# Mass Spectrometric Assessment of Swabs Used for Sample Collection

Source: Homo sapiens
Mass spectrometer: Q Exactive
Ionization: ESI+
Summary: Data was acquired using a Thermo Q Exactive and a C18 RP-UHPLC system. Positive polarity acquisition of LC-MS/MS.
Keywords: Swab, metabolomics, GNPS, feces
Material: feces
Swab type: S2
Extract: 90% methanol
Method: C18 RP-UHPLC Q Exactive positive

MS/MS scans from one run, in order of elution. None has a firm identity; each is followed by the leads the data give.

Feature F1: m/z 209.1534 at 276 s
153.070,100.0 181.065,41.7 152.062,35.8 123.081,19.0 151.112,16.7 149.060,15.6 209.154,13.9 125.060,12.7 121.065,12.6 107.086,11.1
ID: C13H21O2+; most likely C13H20O2 as [M+H]+. No structure assigned.

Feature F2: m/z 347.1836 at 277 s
347.184,100.0(C18H28NaO5+ (precursor)) 233.079,11.9(C11H14NaO4+) 93.070,3.9(C7H9+) 107.086,3.7(C8H11+) 95.086,3.1(C7H11+) 109.065,2.7(C7H9O+) 111.081,2.6(C7H11O+) 133.101,2.6(C10H13+) 99.044,2.4(C5H7O2+) 149.096,2.4(C10H13O+)
ID: Best ion formula, uncertain: C18H28NaO5+. Another ion of the same compound would help confirm this.

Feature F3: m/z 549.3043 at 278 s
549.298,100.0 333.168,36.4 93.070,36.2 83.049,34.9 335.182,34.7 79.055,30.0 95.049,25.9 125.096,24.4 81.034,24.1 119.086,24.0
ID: Low-mass fragments fit 125.096 C8H13O+, 119.086 C9H11+, 95.049 C6H7O+, 93.070 C7H9+, 83.049 C5H7O+, 81.034 C5H5O+, 79.055 C6H7+. Candidate ion formulas, none certain: C28H46NaO9+, score 0.18.
